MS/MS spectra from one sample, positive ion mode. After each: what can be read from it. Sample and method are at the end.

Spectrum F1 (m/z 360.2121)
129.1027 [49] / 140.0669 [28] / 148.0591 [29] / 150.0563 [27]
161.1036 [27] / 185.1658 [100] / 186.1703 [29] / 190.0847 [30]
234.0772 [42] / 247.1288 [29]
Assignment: Tentative composition C16H30N3O6+. This spectrum alone may not be enough to confirm it. Eluted at 43 s.
Peak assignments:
- 129.1027 C6H13N2O+
- 148.0591 C5H10NO4+
- 185.1658 C10H21N2O+
- 190.0847 C11H12NO2+
- 247.1288 C10H19N2O5+

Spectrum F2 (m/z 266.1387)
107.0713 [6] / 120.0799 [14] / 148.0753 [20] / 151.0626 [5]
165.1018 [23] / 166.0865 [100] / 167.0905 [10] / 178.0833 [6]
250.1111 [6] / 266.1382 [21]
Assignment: Tentative composition C14H20NO4+. Eluted at 44 s.
Peak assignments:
- 120.0799 C8H10N+
- 148.0753 C9H10NO+
- 166.0865 C9H12NO2+
- 266.1382 precursor

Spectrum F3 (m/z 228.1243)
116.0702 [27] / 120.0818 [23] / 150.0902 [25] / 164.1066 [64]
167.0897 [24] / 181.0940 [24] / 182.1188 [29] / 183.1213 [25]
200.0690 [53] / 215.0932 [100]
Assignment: Tentative composition C11H18NO4+. A better scan would help confirm this. Some main peaks are unassigned, so the spectrum may be mixed. Eluted at 45 s.

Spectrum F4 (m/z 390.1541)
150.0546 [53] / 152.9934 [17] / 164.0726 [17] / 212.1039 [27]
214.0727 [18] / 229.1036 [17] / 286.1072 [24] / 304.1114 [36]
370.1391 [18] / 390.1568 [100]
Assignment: Tentative composition C20H24NO7+. Eluted at 57 s.

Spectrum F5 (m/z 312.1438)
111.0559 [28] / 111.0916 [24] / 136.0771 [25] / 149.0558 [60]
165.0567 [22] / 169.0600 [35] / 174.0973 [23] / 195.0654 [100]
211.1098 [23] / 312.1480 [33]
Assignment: Low-mass fragments fit 111.0916 C6H11N2+, 111.0559 C5H7N2O+. Eluted at 65 s.

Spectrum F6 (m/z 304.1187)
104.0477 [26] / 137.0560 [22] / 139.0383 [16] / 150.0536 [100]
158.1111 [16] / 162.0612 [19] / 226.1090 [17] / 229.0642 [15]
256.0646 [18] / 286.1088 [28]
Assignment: Mass differences fit H2O to 286.1088. Eluted at 81 s.

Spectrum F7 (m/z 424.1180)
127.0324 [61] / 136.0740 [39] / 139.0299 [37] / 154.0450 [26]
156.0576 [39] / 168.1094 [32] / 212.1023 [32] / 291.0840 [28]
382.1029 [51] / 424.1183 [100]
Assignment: No annotation. Eluted at 94 s.

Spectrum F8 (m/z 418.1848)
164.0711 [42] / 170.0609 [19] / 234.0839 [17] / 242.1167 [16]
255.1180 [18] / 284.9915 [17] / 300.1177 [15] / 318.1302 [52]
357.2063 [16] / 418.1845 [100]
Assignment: No annotation. Eluted at 113 s.

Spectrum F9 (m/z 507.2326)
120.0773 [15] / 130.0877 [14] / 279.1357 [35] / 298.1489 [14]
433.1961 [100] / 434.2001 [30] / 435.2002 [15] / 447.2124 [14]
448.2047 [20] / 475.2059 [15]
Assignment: Mass differences fit CH4O to 475.2059, C2H4O2 to 447.2124. Eluted at 130 s.

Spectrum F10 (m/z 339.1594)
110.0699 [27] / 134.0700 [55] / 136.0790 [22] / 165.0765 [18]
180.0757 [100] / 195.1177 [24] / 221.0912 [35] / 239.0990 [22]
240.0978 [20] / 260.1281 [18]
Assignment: Mass differences fit C8H13NO5 to 136.0790. Eluted at 148 s.

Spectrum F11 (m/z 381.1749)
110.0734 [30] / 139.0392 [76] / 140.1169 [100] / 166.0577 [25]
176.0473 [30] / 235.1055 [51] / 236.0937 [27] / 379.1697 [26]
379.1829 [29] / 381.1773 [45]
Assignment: Low-mass fragments fit 139.0392 C7H7O3+. Eluted at 154 s.

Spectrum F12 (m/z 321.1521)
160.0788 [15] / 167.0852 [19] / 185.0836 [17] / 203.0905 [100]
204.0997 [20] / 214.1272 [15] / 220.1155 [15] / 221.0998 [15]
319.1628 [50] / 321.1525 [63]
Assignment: No confident match or formula. Eluted at 170 s.

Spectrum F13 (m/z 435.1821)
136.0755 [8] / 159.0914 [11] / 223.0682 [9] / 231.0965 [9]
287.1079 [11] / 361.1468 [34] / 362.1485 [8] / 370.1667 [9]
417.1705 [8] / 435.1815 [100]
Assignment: Mass differences fit H2O to 417.1705. Eluted at 171 s.

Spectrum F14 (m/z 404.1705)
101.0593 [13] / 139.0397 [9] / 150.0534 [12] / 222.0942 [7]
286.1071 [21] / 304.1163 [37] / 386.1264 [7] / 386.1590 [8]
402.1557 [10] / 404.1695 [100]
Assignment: Tentative composition C21H26NO7+. Eluted at 176 s.
Peak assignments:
- 101.0593 C5H9O2+
- 139.0397 C7H7O3+
- 150.0534 C8H8NO2+
- 286.1071 C16H16NO4+
- 304.1163 C16H18NO5+
- 386.1590 C21H24NO6+ (H2O lost)
- 404.1695 precursor

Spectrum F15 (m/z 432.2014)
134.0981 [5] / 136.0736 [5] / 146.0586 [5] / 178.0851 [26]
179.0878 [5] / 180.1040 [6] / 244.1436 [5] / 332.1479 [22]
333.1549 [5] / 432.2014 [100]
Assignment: Not annotated. Eluted at 194 s.

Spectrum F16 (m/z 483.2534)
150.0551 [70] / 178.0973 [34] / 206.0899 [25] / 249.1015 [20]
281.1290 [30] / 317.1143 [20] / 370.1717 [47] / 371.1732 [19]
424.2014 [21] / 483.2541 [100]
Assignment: Unassigned. Eluted at 207 s.

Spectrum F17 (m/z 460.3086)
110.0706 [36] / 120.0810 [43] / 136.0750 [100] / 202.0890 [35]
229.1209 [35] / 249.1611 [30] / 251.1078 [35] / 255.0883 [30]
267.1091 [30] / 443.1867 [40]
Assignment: Low-mass fragments fit 120.0810 C8H10N+. Eluted at 210 s.

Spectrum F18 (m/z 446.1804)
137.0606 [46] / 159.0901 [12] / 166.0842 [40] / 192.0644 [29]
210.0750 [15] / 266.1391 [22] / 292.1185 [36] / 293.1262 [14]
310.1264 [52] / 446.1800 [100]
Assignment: Tentative composition C23H28NO8+. Eluted at 218 s.
Peak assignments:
- 137.0606 C8H9O2+
- 192.0644 C10H10NO3+
- 210.0750 C10H12NO4+
- 266.1391 C14H20NO4+
- 292.1185 C15H18NO5+
- 293.1262 C15H19NO5+•
- 310.1264 C15H20NO6+
- 446.1800 precursor

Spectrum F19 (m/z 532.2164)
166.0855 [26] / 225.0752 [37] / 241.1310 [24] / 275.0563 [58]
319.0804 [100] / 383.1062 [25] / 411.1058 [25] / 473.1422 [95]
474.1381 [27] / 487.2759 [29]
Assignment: C27H34NO10+; most likely C27H34NO10 as [M]+. No structure assigned. A better scan would help confirm this. Eluted at 226 s.
Peak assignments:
- 166.0855 C9H12NO2+
- 225.0752 C11H13O5+
- 241.1310 C12H19NO4+•
- 275.0563 C14H11O6+
- 319.0804 C16H15O7+
- 473.1422 C24H25O10+ (C3H9N lost)
- 474.1381 C23H24NO10+ (C4H10 lost)

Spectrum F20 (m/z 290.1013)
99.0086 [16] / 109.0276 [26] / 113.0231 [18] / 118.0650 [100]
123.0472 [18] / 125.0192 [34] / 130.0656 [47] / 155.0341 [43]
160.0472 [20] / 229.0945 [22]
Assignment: Low-mass fragments fit 130.0656 C9H8N+, 118.0650 C8H8N+, 113.0231 C5H5O3+, 99.0086 C4H3O3+. Eluted at 234 s.

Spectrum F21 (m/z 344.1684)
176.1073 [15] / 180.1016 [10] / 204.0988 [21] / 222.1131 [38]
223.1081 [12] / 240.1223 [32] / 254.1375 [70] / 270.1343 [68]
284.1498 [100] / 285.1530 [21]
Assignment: Tentative formulas, best first: C16H26NO7+ (71% of fragment height); C14H27NNaO7+ (83% of fragment height). Assuming C16H26NO7+: fragments: 284.1498 C14H22NO5+, 270.1343 C13H20NO5+, 254.1375 C13H20NO4+, 240.1223 C12H18NO4+, 222.1131 C12H16NO3+, 180.1016 C10H14NO2+, 176.1073 C11H14NO+. Eluted at 259 s.

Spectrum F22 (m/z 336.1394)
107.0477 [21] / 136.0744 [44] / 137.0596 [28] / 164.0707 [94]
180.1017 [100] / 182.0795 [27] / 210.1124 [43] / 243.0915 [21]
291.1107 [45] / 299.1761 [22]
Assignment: Unassigned. Eluted at 270 s.

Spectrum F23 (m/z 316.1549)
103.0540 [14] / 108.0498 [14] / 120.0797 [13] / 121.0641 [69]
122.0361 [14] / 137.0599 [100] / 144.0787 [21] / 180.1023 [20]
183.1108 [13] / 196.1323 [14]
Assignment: C18H22NO4+; most likely C18H21NO4 as [M+H]+. No structure assigned. Eluted at 275 s.
Peak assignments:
- 103.0540 C8H7+
- 120.0797 C8H10N+
- 121.0641 C8H9O+
- 122.0361 C7H6O2+•
- 137.0599 C8H9O2+
- 180.1023 C10H14NO2+
- 196.1323 C11H18NO2+
Candidates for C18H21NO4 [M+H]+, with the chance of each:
- n-dihydroferuloyltyramine, COc1cc(CCC(=O)NCCc2ccc(O)cc2)ccc1O, p=0.34
- COc1ccc(CCC(=O)NCCc2ccc(O)c(O)c2)cc1, p=0.23
- none of these, p=0.43

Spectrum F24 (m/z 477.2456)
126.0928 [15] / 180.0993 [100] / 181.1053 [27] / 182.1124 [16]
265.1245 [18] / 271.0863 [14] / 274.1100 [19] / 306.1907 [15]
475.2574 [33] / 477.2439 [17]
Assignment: Not annotated. Eluted at 288 s.

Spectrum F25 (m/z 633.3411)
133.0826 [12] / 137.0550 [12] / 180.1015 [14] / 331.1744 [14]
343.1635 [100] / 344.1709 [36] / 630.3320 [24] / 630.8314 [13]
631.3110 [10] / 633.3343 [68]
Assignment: No confident match or formula. Eluted at 293 s.

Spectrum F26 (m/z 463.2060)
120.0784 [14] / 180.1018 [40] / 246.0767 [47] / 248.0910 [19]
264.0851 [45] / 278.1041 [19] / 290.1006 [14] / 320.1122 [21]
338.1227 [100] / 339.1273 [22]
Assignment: Unassigned. Eluted at 298 s.

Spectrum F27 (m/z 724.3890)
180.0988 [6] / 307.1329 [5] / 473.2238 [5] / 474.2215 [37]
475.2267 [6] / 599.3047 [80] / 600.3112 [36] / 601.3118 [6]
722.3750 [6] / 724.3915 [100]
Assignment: Tentative formulas, best first: C37H58NO13+ (90% of fragment height). Eluted at 317 s.

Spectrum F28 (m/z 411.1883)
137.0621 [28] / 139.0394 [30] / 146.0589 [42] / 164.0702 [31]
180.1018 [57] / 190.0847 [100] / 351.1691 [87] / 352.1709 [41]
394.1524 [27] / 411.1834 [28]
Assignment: Ion formula C23H27N2O5+; adduct and structure open. A better scan would help confirm this. Eluted at 317 s.

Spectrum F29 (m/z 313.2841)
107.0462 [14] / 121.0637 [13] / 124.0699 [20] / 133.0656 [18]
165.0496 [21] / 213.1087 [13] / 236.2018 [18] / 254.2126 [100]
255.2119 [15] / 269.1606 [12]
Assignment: Tentative formulas, best first: C18H37N2O2+ (32% of fragment height). Eluted at 338 s.

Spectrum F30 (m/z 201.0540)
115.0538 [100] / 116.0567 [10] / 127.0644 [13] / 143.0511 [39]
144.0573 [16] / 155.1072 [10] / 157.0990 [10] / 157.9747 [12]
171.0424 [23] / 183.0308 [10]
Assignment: Tentative composition C12H9O3+. Eluted at 375 s.
Peak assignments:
- 115.0538 C9H7+ (C3H2O3 lost)
Candidates, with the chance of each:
- Piperic Acid, O=C(O)C=CC=Cc1ccc2c(c1)OCO2 as [M+H-H2O]+, p=0.26
- 2-(oxiran-2-yl)naphthalene-1,4-dione, O=C1C=C(C2CO2)C(=O)c2ccccc21 as [M+H]+, p=0.03
- none of these, p=0.71

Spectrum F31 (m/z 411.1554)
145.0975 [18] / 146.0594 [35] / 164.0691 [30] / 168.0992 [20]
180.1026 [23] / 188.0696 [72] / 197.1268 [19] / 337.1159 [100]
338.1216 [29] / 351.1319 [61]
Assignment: Ion formula C22H23N2O6+; adduct and structure open. A better scan would help confirm this. Eluted at 379 s.
Peak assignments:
- 145.0975 C6H13N2O2+
- 146.0594 C9H8NO+
- 164.0691 C9H10NO2+
- 180.1026 C10H14NO2+
- 188.0696 C11H10NO2+
- 197.1268 C10H17N2O2+
- 337.1159 C19H17N2O4+ (C3H6O2 lost)
- 351.1319 C20H19N2O4+ (C2H4O2 lost)

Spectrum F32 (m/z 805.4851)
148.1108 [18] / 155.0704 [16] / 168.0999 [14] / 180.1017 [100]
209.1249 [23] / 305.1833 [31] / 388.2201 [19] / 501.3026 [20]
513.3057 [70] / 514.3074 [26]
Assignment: Unassigned. Eluted at 400 s.

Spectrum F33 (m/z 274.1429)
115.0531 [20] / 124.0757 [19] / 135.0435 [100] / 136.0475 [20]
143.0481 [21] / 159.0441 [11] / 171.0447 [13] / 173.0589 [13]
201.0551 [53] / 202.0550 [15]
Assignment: Tentatively Piperlonguminine, CC(C)CNC(=O)C=CC=Cc1ccc2c(c1)OCO2 (C16H19NO3, [M+H]+). Likely class: Benzodioxoles. Eluted at 407 s.
Peak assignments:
- 115.0531 C9H7+
- 124.0757 C7H10NO+
- 135.0435 C8H7O2+
- 143.0481 C10H7O+
- 159.0441 C10H7O2+
- 171.0447 C11H7O2+
- 173.0589 C11H9O2+
- 201.0551 C12H9O3+ (C4H11N lost)
Candidates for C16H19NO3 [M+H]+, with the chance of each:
- Piperlonguminine, CC(C)CNC(=O)C=CC=Cc1ccc2c(c1)OCO2, p=0.56
- 5-(1,3-benzodioxol-5-yl)-N-butylpenta-2,4-dienamide, CCCCNC(=O)C=CC=Cc1ccc2c(c1)OCO2, p=0.05
- 5-(1,3-benzodioxol-5-yl)-N,N-diethylpenta-2,4-dienamide, CCN(CC)C(=O)C=CC=Cc1ccc2c(c1)OCO2, p=0.04
- none of these, p=0.35

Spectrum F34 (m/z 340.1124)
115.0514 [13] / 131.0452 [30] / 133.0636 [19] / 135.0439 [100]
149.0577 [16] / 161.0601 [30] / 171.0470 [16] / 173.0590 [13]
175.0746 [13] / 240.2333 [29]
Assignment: Tentative formulas, best first: C15H19FN3O3S+ (89% of fragment height). The first would be C15H18FN3O3S as [M+H]+. Assuming C15H19FN3O3S+: fragment formulas: 175.0746 C11H11O2+, 173.0590 C11H9O2+, 133.0636 C9H9O+, 131.0452 C4H7N2O3+. Eluted at 418 s.

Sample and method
Organism: Homo sapiens
Mass spectrometer: maXis
Study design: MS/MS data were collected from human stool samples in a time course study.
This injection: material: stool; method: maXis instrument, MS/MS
Study: Human Stool Study from Human Stool
MassIVE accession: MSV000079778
